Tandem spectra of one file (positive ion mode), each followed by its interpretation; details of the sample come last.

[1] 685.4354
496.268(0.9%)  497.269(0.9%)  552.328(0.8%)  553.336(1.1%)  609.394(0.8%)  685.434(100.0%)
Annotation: Ion formula probably C42H63NaO4P+. Another ion of the same compound would help confirm this. tR 9.8 min.

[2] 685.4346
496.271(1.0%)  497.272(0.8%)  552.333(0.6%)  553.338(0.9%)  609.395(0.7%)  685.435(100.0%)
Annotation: Ion formula probably C42H63NaO4P+. Another ion of the same compound would help confirm this. tR 9.8 min.

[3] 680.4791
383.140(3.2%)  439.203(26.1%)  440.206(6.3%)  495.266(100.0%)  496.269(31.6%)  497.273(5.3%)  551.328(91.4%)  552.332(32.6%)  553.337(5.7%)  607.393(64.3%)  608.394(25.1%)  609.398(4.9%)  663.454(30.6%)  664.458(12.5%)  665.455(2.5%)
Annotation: [M+NH4]+ of C42H63O4P, probably Tris(2,4-di-tert-butylphenyl)phosphate, CC(C)(C)c1ccc(OP(=O)(Oc2ccc(C(C)(C)C)cc2C(C)(C)C)Oc2ccc(C(C)(C)C)cc2C(C)(C)C)c(C(C)(C)C)c1. Likely class: Organic phosphoric acids and derivatives. Estimated probability 0.80. tR 9.9 min.
Chance of each structure for C42H63O4P [M+NH4]+: Tris(2,4-di-tert-butylphenyl)phosphate, CC(C)(C)c1ccc(OP(=O)(Oc2ccc(C(C)(C)C)cc2C(C)(C)C)Oc2ccc(C(C)(C)C)cc2C(C)(C)C)c(C(C)(C)C)c1: 0.80; something else: 0.20
Peaks: 439.203 = C26H32O4P+; 495.266 = C30H40O4P+ (C12H27N lost); 551.328 = C34H48O4P+ (C8H19N lost); 607.393 = C38H56O4P+ (C4H11N lost); 663.454 = C42H64O4P+ (NH3 lost)

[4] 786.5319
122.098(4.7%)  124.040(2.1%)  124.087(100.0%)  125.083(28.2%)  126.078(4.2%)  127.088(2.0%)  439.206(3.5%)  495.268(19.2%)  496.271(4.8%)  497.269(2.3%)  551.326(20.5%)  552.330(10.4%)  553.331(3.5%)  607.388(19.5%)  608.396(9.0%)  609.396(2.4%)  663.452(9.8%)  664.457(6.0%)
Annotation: By mass alone: 125.083 C5H9N4+, 124.087 C6H10N3+. Formula: undetermined. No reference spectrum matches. tR 9.9 min.

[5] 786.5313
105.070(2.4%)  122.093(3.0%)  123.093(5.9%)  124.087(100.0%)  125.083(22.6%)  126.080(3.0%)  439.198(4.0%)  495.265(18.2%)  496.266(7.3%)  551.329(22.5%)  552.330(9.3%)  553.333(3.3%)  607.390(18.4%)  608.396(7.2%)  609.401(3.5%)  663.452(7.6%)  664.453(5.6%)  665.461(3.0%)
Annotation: By mass alone: 125.083 C5H9N4+, 124.087 C6H10N3+. Formula: undetermined. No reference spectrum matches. tR 9.9 min.

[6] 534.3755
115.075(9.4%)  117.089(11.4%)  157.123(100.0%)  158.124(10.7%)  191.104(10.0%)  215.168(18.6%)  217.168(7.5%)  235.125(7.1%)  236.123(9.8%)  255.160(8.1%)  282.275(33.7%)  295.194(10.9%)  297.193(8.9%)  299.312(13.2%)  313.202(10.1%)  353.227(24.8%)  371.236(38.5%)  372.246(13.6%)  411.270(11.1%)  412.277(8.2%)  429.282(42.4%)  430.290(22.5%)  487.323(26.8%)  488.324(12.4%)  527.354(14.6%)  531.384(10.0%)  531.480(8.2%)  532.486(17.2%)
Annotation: By mass alone: 157.123 C9H17O2+. Formula: undetermined. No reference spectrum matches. tR 10.2 min.

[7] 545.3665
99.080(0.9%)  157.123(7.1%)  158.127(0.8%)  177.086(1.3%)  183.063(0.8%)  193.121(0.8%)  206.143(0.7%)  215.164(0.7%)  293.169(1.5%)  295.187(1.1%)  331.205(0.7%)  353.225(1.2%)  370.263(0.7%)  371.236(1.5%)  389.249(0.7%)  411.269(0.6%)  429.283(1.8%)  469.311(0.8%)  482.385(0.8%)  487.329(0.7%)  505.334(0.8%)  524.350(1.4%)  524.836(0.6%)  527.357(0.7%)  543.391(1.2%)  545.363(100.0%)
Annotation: Precursor loses H2O to 527.357. By mass alone: 157.123 C9H17O2+. Formula: undetermined. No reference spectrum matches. tR 10.2 min.

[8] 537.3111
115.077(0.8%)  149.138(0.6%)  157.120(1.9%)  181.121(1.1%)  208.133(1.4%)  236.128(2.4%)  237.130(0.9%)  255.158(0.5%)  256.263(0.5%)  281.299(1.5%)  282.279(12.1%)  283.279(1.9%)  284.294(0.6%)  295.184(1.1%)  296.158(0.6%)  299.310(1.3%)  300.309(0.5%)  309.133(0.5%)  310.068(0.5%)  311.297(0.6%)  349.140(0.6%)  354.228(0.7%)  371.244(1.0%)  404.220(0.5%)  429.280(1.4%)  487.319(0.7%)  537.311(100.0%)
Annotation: Ion formula probably C31H47NaO4P+. Another ion of the same compound would help confirm this. tR 10.3 min.

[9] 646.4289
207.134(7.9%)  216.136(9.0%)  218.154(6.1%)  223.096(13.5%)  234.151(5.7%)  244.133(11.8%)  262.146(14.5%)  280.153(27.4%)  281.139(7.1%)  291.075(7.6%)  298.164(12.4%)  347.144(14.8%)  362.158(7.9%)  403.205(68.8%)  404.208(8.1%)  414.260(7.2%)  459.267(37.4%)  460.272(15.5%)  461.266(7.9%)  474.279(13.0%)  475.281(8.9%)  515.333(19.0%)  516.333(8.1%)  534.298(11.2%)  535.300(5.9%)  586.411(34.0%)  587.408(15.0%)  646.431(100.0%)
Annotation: Ion formula probably C35H61NNaO8+. A better scan would help confirm this. tR 10.3 min.

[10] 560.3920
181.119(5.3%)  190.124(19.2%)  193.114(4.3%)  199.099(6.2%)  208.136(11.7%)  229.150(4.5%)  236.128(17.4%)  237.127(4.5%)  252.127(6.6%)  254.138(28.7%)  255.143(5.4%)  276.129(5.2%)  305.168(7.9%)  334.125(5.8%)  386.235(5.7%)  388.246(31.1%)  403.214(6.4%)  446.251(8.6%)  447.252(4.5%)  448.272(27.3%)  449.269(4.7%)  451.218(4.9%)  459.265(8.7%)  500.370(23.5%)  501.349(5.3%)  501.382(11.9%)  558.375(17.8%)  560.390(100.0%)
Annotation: Ion C31H55NNaO6+, likely [M+Na]+ of C31H55NO6; structure open. tR 10.3 min.

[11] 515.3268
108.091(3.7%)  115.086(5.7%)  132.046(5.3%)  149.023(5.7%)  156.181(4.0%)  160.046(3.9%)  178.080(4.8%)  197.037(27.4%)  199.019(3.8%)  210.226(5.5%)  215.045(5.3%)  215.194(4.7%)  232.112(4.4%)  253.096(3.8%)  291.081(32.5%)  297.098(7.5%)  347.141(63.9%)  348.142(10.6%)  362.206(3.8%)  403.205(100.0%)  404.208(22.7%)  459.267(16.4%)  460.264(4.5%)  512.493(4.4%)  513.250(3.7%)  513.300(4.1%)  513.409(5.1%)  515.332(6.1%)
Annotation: Precursor loses C4H8 to 459.267. By mass alone: 115.086 C5H11N2O+. Formula: undetermined. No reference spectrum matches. tR 10.3 min.

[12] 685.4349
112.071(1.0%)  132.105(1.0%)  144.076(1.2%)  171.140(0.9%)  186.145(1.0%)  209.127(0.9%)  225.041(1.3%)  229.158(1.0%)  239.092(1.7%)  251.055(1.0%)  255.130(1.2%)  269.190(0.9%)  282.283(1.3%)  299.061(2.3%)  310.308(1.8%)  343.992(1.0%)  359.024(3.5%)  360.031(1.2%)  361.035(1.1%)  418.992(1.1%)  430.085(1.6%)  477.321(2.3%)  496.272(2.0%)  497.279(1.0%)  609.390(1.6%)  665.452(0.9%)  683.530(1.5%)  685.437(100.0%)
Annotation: Ion formula probably C42H63NaO4P+. Another ion of the same compound would help confirm this. tR 10.3 min.

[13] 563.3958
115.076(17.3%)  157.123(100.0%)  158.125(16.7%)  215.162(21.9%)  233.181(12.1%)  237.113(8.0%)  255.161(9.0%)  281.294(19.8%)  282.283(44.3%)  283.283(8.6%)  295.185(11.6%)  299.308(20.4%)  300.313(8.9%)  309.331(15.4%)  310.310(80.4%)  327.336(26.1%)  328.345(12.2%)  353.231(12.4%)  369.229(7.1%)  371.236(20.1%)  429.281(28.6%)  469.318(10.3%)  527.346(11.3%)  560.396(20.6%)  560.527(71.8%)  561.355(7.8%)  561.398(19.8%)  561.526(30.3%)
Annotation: By mass alone: 157.123 C9H17O2+, 115.076 C6H11O2+. Formula: undetermined. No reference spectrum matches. tR 10.4 min.

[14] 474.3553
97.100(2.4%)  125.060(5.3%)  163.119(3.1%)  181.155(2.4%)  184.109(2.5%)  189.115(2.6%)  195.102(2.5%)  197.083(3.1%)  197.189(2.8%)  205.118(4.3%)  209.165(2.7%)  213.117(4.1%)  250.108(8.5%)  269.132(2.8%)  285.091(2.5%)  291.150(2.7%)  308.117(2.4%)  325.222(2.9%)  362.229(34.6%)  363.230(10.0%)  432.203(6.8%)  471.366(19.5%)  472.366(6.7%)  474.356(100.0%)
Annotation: Ion formula probably C29H48NO4+. A better scan would help confirm this. tR 10.5 min.

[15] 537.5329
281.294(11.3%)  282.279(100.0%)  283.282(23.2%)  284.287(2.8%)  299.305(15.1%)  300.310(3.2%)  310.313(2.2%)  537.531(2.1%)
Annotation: Tentatively N-[2-(hexadecanoylamino)ethyl]hexadecanamide, CCCCCCCCCCCCCCCC(=O)NCCNC(=O)CCCCCCCCCCCCCCC or a related isomer (C34H68N2O2, [M+H]+). A better scan would help confirm this. Estimated probability 0.70. tR 10.5 min.
Chance of each structure for C34H68N2O2 [M+H]+: N-[2-(hexadecanoylamino)ethyl]hexadecanamide, CCCCCCCCCCCCCCCC(=O)NCCNC(=O)CCCCCCCCCCCCCCC: 0.70; something else: 0.30
Peaks: 282.279 = C18H36NO+; 299.305 = C18H39N2O+; 537.531 = precursor

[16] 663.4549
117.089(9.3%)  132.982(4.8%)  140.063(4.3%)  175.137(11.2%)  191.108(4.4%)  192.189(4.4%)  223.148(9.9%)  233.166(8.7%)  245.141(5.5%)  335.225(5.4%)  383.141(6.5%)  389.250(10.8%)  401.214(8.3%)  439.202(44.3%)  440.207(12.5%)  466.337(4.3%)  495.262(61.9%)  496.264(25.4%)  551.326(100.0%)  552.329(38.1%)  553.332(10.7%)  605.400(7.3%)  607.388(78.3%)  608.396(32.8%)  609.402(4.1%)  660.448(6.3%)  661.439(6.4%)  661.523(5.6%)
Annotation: Composition C42H64O4P+; not identified further. A better scan would help confirm this. tR 10.5 min.

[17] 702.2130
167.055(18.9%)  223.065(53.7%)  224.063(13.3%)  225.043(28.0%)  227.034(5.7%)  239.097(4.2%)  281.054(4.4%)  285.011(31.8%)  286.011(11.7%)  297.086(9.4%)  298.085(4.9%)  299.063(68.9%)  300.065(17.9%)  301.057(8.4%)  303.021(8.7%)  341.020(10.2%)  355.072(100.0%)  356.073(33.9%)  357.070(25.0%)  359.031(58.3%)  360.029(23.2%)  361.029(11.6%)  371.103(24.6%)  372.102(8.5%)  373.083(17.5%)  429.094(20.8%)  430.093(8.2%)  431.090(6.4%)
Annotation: Likely siloxane background ion. Estimated probability 0.95. tR 10.6 min.

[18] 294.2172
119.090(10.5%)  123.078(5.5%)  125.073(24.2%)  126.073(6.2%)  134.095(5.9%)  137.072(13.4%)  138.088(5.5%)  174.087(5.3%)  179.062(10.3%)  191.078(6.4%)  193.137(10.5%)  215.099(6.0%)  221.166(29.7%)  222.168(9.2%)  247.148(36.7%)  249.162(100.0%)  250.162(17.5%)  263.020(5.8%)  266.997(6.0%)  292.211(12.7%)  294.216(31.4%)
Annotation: Ion formula probably C16H28N3O2+. A better scan would help confirm this. tR 10.6 min.

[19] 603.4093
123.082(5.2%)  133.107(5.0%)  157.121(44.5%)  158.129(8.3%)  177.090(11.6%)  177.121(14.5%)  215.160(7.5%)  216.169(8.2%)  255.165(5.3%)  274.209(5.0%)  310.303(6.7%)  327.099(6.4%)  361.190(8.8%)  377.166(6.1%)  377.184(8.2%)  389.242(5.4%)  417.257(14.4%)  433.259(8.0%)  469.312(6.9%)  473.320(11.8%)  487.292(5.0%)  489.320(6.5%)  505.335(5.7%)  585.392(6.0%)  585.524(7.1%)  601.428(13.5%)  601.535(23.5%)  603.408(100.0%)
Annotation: Ion formula probably C30H60NaO10+. A better scan would help confirm this. tR 10.6 min.

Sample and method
Organism: Staphylococcus aureus
Acquired on: maXis
Preparation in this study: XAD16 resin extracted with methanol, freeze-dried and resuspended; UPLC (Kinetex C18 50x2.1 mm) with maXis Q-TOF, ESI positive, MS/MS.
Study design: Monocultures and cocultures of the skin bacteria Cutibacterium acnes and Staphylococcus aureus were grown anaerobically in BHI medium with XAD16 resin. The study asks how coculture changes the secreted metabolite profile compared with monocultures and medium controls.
Run details: setting: anaerobic; method: C18 reversed phase, maXis Q-TOF, ESI positive; strain: JE2; extract: methanol-water (4:1); treatment: monoculture; medium: BHI with XAD16; material: culture XAD16 extract
Dataset: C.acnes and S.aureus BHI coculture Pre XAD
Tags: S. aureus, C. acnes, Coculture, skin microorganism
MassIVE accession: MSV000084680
